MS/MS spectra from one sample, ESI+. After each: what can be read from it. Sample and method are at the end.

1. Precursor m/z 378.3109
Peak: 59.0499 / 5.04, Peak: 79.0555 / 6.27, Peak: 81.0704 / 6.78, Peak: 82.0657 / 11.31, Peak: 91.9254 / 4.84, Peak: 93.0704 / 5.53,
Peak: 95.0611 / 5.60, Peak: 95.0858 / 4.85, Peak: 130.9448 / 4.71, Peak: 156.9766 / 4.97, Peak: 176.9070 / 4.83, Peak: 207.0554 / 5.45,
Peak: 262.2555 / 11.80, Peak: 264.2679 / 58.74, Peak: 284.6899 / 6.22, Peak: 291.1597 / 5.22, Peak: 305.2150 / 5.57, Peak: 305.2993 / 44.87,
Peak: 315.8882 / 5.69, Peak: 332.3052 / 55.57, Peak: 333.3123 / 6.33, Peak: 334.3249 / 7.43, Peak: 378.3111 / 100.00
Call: Losses from the precursor: CH2O2 to 332.3052. By mass alone: 95.0858 C7H11+, 95.0611 C5H7N2+, 93.0704 C7H9+, 82.0657 C5H8N+, 81.0704 C6H9+, 59.0499 C3H7O+. Observed at 4.4 min.

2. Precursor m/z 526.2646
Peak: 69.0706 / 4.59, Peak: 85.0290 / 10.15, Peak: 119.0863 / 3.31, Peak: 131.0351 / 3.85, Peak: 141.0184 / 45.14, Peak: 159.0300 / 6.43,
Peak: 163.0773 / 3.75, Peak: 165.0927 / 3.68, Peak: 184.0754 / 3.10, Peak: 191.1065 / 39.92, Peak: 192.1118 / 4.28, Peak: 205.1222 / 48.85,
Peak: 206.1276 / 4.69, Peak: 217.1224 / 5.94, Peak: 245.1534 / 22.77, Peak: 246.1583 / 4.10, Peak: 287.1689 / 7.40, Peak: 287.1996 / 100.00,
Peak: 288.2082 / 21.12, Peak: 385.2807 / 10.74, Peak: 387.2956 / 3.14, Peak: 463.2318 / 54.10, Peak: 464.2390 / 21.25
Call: C26H40NO10+; most likely C26H36O10 as [M+NH4]+. No structure assigned. Likely class: Prenol lipids. (p = 0.87). Observed at 4.5 min.
Annotated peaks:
  m/z 69.0706 C5H9+
  m/z 85.0290 C4H5O2+
  m/z 141.0184 C6H5O4+
  m/z 191.1065 C12H15O2+
  m/z 205.1222 C13H17O2+
  m/z 217.1224 C14H17O2+
  m/z 245.1534 C16H21O2+
  m/z 287.1996 C19H27O2+
  m/z 288.2082 C19H28O2+•
  m/z 463.2318 C25H35O8+
  m/z 464.2390 C25H36O8+•

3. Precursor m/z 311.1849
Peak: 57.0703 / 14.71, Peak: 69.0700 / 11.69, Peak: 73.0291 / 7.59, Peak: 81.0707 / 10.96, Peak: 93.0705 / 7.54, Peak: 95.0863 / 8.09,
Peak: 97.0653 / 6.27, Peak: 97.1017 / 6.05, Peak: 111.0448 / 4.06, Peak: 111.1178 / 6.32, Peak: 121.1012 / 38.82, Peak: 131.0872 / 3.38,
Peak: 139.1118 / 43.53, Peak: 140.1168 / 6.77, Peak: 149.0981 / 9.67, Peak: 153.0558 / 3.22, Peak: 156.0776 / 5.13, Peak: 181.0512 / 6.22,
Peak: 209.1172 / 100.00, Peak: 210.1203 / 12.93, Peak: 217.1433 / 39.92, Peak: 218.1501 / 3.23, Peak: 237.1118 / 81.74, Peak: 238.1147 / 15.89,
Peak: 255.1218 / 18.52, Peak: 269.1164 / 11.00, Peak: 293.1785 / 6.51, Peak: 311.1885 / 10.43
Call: Best ion formula, uncertain: C17H27O5+. (p = 0.54). Observed at 4.5 min.
Annotated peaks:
  m/z 57.0703 C4H9+
  m/z 69.0700 C5H9+
  m/z 73.0291 C3H5O2+
  m/z 81.0707 C6H9+
  m/z 93.0705 C7H9+
  m/z 95.0863 C7H11+
  m/z 97.0653 C6H9O+
  m/z 97.1017 C7H13+
  m/z 111.0448 C6H7O2+
  m/z 111.1178 C8H15+
  m/z 121.1012 C9H13+
  m/z 139.1118 C9H15O+
  m/z 209.1172 C12H17O3+
  m/z 217.1433 C11H21O4+
  m/z 237.1118 C13H17O4+
  m/z 255.1218 C13H19O5+
  m/z 311.1885 C17H27O5+ precursor

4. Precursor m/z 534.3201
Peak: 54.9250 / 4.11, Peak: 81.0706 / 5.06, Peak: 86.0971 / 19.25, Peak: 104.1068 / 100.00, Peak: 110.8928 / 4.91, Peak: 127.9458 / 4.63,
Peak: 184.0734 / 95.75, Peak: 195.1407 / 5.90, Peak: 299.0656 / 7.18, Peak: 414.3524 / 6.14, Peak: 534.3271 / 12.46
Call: Likely the lipid PC 18:2 (C26H48NO8P, [M+H]+). (p = 0.87). Observed at 4.5 min.
Annotated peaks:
  m/z 81.0706 C6H9+
  m/z 86.0971 C5H12N+
  m/z 104.1068 C5H14NO+
  m/z 184.0734 C5H15NO4P+

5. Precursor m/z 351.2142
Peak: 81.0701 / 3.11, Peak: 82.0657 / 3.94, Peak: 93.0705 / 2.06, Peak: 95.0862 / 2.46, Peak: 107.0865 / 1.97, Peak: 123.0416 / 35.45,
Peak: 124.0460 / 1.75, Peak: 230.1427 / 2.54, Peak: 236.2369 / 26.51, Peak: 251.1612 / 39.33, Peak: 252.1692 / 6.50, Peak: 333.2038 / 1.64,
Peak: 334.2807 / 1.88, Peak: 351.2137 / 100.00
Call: Best ion formula, uncertain: C20H31O5+. A better scan would help confirm this. Some main peaks are unassigned, so the spectrum may be mixed. Observed at 4.4 min.

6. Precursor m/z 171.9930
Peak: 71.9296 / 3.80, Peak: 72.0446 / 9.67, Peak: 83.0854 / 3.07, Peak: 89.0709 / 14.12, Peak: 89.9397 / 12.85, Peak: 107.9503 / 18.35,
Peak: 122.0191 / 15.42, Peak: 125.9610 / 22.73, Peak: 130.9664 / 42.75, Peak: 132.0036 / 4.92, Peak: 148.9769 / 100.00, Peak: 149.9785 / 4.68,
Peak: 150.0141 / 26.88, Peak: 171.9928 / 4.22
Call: Likely inorganic or metal-containing ion. (p = 0.80). Observed at 4.4 min.

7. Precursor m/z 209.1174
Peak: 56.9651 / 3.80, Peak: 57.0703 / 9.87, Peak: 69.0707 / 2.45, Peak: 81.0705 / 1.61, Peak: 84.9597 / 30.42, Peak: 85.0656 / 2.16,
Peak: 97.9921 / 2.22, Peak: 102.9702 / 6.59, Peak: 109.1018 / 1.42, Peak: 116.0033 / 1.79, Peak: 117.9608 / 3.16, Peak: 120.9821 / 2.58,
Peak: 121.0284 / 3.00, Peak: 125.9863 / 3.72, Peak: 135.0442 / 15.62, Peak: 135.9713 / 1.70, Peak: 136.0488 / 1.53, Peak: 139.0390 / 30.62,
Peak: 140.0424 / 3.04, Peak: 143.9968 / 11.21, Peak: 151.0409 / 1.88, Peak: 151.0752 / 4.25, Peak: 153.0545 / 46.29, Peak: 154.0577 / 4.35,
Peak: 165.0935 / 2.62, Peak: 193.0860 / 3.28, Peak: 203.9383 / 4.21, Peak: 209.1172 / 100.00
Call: Best ion formula, uncertain: C12H17O3+. May be an in-source fragment. (p = 0.73). Observed at 4.5 min.
Annotated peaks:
  m/z 57.0703 C4H9+
  m/z 69.0707 C5H9+
  m/z 85.0656 C5H9O+
  m/z 121.0284 C7H5O2+
  m/z 135.0442 C8H7O2+
  m/z 139.0390 C7H7O3+
  m/z 151.0752 C9H11O2+
  m/z 153.0545 C8H9O3+
  m/z 193.0860 C11H13O3+
  m/z 209.1172 C12H17O3+ precursor

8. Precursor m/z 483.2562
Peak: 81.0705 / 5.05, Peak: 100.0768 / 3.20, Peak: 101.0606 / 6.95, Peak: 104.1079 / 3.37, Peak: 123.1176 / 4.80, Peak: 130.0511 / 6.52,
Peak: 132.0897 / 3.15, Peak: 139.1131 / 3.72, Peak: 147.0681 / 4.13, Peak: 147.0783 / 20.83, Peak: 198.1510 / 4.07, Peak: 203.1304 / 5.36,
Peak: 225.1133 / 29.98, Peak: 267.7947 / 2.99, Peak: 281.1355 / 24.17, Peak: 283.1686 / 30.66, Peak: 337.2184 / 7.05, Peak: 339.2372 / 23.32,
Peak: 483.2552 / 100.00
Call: Composition C23H40NaO9+; not identified further. This ion alone may not settle the call. (p = 0.98). Observed at 4.4 min.
Annotated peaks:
  m/z 81.0705 C6H9+
  m/z 101.0606 C5H9O2+
  m/z 123.1176 C9H15+
  m/z 147.0783 C8H12NaO+
  m/z 225.1133 C12H17O4+
  m/z 281.1355 C13H22NaO5+
  m/z 339.2372 C16H35O7+
  m/z 483.2552 C23H40NaO9+ precursor

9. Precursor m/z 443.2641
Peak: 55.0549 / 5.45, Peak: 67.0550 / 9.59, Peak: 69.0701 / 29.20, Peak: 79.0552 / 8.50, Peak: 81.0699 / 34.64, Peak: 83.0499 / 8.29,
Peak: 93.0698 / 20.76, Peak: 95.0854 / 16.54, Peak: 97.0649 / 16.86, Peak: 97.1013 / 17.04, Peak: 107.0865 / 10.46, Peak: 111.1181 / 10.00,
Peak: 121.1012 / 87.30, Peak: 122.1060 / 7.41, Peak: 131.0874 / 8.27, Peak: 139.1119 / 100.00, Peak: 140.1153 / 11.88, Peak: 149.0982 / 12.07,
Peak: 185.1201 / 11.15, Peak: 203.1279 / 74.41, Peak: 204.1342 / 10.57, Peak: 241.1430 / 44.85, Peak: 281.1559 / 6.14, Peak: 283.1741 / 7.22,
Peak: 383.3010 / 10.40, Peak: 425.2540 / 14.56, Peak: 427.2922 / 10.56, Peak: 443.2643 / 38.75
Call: Best ion formula, uncertain: C23H39O8+. (p = 0.70). Observed at 4.3 min.
Annotated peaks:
  m/z 55.0549 C4H7+
  m/z 67.0550 C5H7+
  m/z 69.0701 C5H9+
  m/z 79.0552 C6H7+
  m/z 81.0699 C6H9+
  m/z 83.0499 C5H7O+
  m/z 93.0698 C7H9+
  m/z 95.0854 C7H11+
  m/z 97.0649 C6H9O+
  m/z 97.1013 C7H13+
  m/z 107.0865 C8H11+
  m/z 121.1012 C9H13+
  m/z 139.1119 C9H15O+
  m/z 203.1279 C10H19O4+
  m/z 241.1430 C13H21O4+
  m/z 283.1741 C12H27O7+
  m/z 425.2540 C23H37O7+
  m/z 443.2643 C23H39O8+ precursor

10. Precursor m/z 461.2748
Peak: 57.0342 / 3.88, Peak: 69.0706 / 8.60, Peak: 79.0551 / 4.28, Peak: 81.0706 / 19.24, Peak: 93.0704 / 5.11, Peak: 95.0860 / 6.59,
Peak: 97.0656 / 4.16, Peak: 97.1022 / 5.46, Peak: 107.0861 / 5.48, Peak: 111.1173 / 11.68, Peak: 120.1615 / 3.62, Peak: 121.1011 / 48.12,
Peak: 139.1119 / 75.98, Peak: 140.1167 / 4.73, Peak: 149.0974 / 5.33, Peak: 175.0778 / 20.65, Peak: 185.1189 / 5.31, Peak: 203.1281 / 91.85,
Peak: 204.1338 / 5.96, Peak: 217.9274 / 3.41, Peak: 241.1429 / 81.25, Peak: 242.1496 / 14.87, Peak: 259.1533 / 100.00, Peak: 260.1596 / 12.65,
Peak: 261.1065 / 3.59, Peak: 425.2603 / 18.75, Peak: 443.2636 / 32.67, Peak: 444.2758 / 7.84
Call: Best ion formula, uncertain: C23H41O9+. This ion alone may not settle the call. (p = 0.63). Observed at 4.4 min.
Annotated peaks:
  m/z 69.0706 C5H9+
  m/z 79.0551 C6H7+
  m/z 81.0706 C6H9+
  m/z 93.0704 C7H9+
  m/z 95.0860 C7H11+
  m/z 97.0656 C6H9O+
  m/z 97.1022 C7H13+
  m/z 107.0861 C8H11+
  m/z 111.1173 C8H15+
  m/z 121.1011 C9H13+
  m/z 139.1119 C9H15O+
  m/z 203.1281 C10H19O4+
  m/z 241.1429 C13H21O4+
  m/z 259.1533 C13H23O5+
  m/z 443.2636 C23H39O8+

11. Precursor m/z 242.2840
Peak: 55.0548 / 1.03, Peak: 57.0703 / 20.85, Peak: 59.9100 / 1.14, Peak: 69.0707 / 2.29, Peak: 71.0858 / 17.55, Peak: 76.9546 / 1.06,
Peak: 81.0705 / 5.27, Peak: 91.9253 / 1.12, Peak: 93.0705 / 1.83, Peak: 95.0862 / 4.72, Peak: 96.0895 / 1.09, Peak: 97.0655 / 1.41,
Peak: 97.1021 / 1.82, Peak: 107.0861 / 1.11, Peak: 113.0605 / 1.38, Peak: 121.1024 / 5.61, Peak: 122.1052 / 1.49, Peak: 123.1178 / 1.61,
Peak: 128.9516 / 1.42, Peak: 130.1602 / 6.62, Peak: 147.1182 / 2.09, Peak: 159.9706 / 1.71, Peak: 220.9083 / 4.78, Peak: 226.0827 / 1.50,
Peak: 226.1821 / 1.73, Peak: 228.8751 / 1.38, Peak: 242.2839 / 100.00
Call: Composition C16H36N+; not identified further. Likely class: Organonitrogen compounds. A better scan would help confirm this. (p = 0.97). Observed at 4.4 min.
Annotated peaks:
  m/z 55.0548 C4H7+
  m/z 57.0703 C4H9+
  m/z 69.0707 C5H9+
  m/z 71.0858 C5H11+
  m/z 97.1021 C7H13+
  m/z 242.2839 C16H36N+ precursor

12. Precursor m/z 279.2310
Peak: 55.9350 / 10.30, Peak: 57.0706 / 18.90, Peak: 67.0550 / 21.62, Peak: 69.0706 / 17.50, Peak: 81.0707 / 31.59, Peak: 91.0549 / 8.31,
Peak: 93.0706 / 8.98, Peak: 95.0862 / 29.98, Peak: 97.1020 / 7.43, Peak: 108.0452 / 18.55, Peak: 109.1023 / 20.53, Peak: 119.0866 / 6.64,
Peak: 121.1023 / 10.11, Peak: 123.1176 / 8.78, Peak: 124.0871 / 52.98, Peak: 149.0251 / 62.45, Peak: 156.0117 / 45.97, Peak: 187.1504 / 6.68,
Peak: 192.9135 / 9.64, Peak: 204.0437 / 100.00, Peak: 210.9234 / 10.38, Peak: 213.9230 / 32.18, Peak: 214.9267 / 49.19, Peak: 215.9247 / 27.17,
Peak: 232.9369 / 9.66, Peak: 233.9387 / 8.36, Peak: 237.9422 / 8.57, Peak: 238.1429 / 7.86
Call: Composition C18H31O2+; not identified further. Observed at 4.4 min.

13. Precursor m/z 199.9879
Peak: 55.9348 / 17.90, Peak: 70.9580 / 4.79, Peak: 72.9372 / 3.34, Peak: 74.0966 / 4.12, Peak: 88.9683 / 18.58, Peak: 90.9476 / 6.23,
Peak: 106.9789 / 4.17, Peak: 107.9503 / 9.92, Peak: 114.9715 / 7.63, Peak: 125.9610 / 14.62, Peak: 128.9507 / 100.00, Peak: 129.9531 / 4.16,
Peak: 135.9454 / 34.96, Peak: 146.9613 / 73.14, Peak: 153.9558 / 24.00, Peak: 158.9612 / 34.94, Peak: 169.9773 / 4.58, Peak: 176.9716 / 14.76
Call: Likely inorganic or metal-containing ion. (p = 0.80). Observed at 4.4 min.

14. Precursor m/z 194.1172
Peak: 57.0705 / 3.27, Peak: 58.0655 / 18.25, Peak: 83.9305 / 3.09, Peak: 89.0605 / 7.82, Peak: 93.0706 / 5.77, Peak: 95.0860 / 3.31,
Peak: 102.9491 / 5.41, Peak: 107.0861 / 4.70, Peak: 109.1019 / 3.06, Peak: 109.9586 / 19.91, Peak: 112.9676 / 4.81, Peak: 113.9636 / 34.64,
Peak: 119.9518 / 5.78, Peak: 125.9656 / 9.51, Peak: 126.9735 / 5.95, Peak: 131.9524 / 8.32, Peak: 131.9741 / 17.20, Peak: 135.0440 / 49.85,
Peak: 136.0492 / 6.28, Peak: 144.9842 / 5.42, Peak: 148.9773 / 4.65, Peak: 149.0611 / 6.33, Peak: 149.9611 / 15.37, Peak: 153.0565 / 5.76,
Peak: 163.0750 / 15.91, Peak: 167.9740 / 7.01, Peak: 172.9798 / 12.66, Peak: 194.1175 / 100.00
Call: Composition C11H16NO2+; not identified further. Observed at 4.4 min.

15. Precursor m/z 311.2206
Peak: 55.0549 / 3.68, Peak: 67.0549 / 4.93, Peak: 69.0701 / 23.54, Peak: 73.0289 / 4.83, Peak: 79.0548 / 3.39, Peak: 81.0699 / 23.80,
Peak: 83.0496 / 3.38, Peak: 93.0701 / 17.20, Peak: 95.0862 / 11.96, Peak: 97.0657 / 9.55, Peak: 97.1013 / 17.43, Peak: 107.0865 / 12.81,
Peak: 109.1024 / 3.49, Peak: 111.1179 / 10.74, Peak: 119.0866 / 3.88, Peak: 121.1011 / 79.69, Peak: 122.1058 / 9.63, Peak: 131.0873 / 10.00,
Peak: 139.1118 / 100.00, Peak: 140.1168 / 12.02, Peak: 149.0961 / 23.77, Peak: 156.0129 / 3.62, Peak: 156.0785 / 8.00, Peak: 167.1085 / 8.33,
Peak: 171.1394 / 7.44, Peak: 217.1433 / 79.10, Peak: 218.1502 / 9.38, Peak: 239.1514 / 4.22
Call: Best ion formula, uncertain: C18H31O4+. (p = 0.77). Observed at 4.4 min.
Annotated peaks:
  m/z 67.0549 C5H7+
  m/z 69.0701 C5H9+
  m/z 73.0289 C3H5O2+
  m/z 81.0699 C6H9+
  m/z 93.0701 C7H9+
  m/z 95.0862 C7H11+
  m/z 97.0657 C6H9O+
  m/z 97.1013 C7H13+
  m/z 107.0865 C8H11+
  m/z 111.1179 C8H15+
  m/z 121.1011 C9H13+
  m/z 139.1118 C9H15O+
  m/z 149.0961 C10H13O+
  m/z 217.1433 C11H21O4+

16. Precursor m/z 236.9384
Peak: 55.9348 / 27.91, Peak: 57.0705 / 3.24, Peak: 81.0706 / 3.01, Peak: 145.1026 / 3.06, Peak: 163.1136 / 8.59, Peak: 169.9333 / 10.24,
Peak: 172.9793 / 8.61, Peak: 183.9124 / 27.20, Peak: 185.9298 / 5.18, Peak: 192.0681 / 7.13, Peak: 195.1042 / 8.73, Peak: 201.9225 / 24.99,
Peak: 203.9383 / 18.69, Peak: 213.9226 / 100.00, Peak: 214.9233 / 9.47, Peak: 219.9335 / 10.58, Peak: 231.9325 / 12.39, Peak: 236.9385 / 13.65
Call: Likely inorganic or metal-containing ion. (p = 0.80). Observed at 4.5 min.

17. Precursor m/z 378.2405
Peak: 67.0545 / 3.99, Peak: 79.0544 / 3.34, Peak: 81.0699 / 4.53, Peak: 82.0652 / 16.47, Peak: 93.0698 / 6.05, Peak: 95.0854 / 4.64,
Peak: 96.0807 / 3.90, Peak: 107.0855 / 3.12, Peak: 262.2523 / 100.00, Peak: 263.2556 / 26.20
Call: Composition C18H37NO5P+; not identified further. Observed at 4.5 min.

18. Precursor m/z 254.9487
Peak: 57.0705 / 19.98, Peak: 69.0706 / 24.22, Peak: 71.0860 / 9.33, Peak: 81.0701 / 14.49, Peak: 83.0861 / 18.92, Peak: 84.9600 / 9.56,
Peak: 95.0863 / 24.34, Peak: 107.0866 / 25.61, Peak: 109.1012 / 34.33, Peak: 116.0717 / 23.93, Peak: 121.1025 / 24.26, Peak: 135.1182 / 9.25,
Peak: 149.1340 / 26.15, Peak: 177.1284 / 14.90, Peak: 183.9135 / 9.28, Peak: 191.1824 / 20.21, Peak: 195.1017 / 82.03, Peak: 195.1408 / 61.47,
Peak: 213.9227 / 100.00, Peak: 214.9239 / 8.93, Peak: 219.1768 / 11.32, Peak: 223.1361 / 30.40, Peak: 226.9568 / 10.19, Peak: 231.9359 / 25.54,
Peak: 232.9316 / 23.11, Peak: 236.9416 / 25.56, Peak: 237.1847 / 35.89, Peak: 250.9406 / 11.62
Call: Likely inorganic or metal-containing ion. A better scan would help confirm this. (p = 0.77). Observed at 4.4 min.

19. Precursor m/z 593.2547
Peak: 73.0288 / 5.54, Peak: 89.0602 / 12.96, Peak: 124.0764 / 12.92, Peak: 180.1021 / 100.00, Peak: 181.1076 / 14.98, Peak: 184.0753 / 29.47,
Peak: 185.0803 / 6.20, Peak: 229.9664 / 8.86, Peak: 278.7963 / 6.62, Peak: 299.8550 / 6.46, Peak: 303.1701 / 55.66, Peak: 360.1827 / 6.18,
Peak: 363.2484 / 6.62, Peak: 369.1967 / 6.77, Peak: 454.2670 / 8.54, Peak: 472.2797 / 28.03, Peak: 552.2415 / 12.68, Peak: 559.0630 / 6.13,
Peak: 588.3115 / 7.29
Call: By mass alone: 124.0764 C7H10NO+, 89.0602 C4H9O2+, 73.0288 C3H5O2+. Observed at 4.4 min.

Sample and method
Source: Homo sapiens
Instrument: Q Exactive
Preparation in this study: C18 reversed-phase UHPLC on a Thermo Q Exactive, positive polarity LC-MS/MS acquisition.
Material: blood plasma
Method: C18 RP-UHPLC, positive mode, Q Exactive
Study: ONR HumanStudy
